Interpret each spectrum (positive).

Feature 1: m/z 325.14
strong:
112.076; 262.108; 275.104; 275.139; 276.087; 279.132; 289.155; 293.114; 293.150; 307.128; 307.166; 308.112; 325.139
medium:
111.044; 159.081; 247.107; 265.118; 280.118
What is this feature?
By mass alone: 112.076 C6H10NO+, 111.044 C6H7O2+. tR 203 s.

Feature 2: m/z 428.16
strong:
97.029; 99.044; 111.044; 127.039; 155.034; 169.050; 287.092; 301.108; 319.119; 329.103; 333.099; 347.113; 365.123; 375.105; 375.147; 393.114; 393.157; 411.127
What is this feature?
Likely metal adduct ion. This scan alone may not settle the call. tR 204 s.

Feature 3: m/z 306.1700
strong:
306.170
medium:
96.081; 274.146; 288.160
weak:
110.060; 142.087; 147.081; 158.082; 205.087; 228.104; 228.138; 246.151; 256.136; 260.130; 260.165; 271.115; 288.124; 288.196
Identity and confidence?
By mass alone: 158.082 C7H12NO3+, 142.087 C7H12NO2+, 110.060 C6H8NO+, 96.081 C6H10N+. tR 205 s.

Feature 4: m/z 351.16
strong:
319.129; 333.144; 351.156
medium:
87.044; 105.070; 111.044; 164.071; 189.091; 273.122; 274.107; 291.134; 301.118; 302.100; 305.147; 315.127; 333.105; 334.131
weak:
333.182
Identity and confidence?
By mass alone: 111.044 C6H7O2+, 105.070 C8H9+, 87.044 C4H7O2+. tR 205 s.

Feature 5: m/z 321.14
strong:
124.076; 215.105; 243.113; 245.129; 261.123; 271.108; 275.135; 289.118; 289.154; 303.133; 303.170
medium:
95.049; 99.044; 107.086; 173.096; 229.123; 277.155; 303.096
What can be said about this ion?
Likely metal adduct ion. tR 206 s.

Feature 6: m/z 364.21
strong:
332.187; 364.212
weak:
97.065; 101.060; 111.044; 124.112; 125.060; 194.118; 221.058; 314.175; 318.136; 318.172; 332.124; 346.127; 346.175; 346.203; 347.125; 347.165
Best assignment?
By mass alone: 125.060 C7H9O2+, 124.112 C8H14N+, 111.044 C6H7O2+, 101.060 C5H9O2+, 97.065 C6H9O+. tR 206 s.

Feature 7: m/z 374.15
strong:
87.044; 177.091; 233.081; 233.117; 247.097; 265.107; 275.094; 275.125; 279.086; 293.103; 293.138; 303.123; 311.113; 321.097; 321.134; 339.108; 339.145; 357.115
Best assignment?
Likely calcium adduct ion: CaC15H28NO7+. tR 207 s.

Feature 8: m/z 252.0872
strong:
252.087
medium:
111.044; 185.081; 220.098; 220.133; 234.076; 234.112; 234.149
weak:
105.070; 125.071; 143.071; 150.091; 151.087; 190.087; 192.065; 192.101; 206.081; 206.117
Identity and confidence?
By mass alone: 150.091 C9H12NO+, 143.071 C7H11O3+, 111.044 C6H7O2+, 105.070 C8H9+. tR 207 s.

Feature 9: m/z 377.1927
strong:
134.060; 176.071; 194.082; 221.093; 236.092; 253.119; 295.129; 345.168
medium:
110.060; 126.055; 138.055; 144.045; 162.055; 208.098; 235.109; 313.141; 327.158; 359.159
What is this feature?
By mass alone: 138.055 C7H8NO2+, 126.055 C6H8NO2+, 110.060 C6H8NO+. tR 207 s.

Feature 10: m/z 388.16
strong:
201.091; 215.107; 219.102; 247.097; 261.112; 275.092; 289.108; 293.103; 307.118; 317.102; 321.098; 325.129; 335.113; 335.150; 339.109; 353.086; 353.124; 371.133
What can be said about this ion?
No annotation. tR 208 s.

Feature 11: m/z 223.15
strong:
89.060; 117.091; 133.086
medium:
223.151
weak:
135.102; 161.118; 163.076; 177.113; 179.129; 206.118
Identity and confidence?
No annotation. tR 210 s.

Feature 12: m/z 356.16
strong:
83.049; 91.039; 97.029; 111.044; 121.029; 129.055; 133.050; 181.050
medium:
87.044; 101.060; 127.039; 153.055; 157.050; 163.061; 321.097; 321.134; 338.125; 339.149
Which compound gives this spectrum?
By mass alone: 163.061 C6H11O5+, 157.050 C7H9O4+, 153.055 C8H9O3+, 133.050 C5H9O4+, 129.055 C6H9O3+, 127.039 C6H7O3+, 111.044 C6H7O2+, 101.060 C5H9O2+, 97.029 C5H5O2+, 91.039 C3H7O3+, 87.044 C4H7O2+, 83.049 C5H7O+. tR 210 s.

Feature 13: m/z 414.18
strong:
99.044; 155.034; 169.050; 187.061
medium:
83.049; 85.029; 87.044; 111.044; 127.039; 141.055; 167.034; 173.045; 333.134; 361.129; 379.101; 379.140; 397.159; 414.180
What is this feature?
Likely metal adduct ion. This scan alone may not settle the call. tR 212 s.

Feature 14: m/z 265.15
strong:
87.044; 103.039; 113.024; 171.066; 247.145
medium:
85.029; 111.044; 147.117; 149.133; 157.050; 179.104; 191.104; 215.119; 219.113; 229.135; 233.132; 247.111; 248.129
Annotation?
Unknown. tR 213 s.

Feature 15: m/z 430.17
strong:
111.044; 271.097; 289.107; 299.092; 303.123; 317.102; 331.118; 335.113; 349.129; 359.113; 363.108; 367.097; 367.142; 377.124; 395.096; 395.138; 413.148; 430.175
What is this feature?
By mass alone: 111.044 C6H7O2+. tR 213 s.

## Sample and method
Source given for the study: environmental samples
Instrument: Q Exactive
Sample: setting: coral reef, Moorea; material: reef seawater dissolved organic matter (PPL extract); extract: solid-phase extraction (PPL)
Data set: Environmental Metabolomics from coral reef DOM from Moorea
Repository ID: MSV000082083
